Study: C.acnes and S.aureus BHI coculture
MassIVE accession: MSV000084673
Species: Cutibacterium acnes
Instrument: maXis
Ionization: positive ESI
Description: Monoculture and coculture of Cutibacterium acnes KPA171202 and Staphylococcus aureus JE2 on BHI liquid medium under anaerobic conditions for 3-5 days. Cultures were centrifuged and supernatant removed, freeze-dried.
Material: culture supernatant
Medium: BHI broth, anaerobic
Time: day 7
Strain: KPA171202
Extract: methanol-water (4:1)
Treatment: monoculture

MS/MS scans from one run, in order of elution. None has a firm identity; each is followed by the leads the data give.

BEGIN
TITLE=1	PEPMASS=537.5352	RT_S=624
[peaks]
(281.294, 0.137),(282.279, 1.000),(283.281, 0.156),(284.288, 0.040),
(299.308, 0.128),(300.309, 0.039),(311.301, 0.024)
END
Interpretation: [M+H]+ of C34H68N2O2; a weak lead is N-[2-(hexadecanoylamino)ethyl]hexadecanamide, CCCCCCCCCCCCCCCC(=O)NCCNC(=O)CCCCCCCCCCCCCCC or something close to it. Class: Fatty Acyls. A better scan would help confirm this. Confidence 0.67.
Ranked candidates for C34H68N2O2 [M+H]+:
- N-[2-(hexadecanoylamino)ethyl]hexadecanamide, CCCCCCCCCCCCCCCC(=O)NCCNC(=O)CCCCCCCCCCCCCCC: 67%
- 2-hexyl-N-[2-(2-hexyldecanoylamino)ethyl]decanamide, CCCCCCCCC(CCCCCC)C(=O)NCCNC(=O)C(CCCCCC)CCCCCCCC: 4%
- none of these: 29%
Peak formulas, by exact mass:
- 282.279 = C18H36NO+
- 281.294 = C18H37N2+

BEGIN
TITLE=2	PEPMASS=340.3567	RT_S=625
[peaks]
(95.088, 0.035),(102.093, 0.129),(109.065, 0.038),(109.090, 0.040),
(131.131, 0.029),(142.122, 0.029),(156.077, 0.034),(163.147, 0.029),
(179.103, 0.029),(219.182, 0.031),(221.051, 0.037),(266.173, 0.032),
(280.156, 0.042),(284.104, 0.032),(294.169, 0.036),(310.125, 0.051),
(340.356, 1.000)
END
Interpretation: By mass alone: 142.122 C8H16NO+, 109.065 C7H9O+.

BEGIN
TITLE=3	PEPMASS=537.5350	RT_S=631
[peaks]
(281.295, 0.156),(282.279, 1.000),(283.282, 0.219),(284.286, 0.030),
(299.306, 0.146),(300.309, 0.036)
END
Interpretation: [M+H]+ of C34H68N2O2; a weak lead is N-[2-(hexadecanoylamino)ethyl]hexadecanamide, CCCCCCCCCCCCCCCC(=O)NCCNC(=O)CCCCCCCCCCCCCCC or something close to it. Class: Fatty Acyls. Confidence 0.68.
Ranked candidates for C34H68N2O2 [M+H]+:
- N-[2-(hexadecanoylamino)ethyl]hexadecanamide, CCCCCCCCCCCCCCCC(=O)NCCNC(=O)CCCCCCCCCCCCCCC: 68%
- none of these: 32%
Peak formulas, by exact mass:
- 299.306 = C18H39N2O+
- 282.279 = C18H36NO+
- 281.295 = C18H37N2+

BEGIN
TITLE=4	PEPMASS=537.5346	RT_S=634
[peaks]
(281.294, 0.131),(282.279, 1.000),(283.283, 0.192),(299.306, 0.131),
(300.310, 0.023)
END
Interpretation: Composition C34H69N2O2+; not identified further.

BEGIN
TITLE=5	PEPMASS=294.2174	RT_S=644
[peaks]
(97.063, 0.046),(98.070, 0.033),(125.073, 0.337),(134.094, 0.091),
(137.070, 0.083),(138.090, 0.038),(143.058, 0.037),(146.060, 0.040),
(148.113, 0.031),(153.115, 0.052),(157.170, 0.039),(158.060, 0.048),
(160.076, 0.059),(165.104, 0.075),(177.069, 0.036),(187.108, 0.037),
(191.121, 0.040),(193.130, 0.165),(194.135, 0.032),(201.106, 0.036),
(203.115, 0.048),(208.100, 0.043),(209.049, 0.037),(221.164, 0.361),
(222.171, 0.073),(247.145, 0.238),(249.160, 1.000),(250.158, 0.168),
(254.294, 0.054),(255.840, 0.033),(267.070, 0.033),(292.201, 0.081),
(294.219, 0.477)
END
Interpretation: Best ion formula, uncertain: C16H28N3O2+. A better scan would help confirm this.

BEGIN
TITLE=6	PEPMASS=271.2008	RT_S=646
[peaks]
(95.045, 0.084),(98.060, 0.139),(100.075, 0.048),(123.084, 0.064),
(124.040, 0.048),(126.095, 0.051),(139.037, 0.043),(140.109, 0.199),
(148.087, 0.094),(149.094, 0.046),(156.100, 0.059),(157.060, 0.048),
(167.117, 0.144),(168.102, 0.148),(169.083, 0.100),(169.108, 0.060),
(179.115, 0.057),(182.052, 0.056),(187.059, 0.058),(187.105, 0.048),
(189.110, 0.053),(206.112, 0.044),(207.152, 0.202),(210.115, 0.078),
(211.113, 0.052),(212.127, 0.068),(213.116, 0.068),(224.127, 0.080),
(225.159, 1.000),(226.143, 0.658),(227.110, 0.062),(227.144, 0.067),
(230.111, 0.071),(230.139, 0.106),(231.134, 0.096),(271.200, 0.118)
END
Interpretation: Precursor loses C2H7N to 226.143, C2H6O to 225.159. By mass alone: 168.102 C9H14NO2+, 98.060 C5H8NO+. Tentative formulas, best first: C14H27N2O3+, score 0.36.

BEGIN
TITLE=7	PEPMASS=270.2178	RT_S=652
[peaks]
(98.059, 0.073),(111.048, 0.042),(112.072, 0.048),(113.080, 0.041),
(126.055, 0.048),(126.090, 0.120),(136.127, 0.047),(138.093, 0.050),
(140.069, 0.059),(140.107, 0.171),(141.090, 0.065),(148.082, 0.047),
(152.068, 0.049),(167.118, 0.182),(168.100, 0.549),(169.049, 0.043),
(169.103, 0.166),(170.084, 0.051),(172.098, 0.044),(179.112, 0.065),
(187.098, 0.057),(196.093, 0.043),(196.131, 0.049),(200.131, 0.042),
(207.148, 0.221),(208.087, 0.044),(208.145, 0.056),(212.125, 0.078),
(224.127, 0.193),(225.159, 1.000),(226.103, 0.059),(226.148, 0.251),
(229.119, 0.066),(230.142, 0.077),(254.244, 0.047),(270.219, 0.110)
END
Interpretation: Likely formula C14H27N3O2 ([M+H]+, ion C14H28N3O2+). A better scan would help confirm this. Confidence 0.89.
Peak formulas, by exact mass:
- 270.219 = precursor
- 225.159 = C12H21N2O2+ (C2H7N lost)
- 207.148 = C12H19N2O+ (C2H9NO lost)
- 167.118 = C9H15N2O+ (C5H13NO lost)
- 141.090 = C8H13O2+ (C6H15N3 lost)
- 140.107 = C8H14NO+ (C6H14N2O lost)
- 140.069 = C7H10NO2+ (C7H18N2 lost)
- 98.059 = C5H8NO+ (C9H20N2O lost)

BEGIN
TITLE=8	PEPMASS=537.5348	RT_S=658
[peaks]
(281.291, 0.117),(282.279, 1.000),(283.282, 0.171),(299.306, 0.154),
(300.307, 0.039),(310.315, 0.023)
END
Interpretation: [M+H]+ of C34H68N2O2; a weak lead is N-[2-(hexadecanoylamino)ethyl]hexadecanamide, CCCCCCCCCCCCCCCC(=O)NCCNC(=O)CCCCCCCCCCCCCCC or something close to it. Class: Fatty Acyls. A better scan would help confirm this. Confidence 0.63.
Ranked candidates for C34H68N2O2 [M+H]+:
- N-[2-(hexadecanoylamino)ethyl]hexadecanamide, CCCCCCCCCCCCCCCC(=O)NCCNC(=O)CCCCCCCCCCCCCCC: 63%
- none of these: 37%
Peak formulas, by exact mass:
- 299.306 = C18H39N2O+
- 282.279 = C18H36NO+
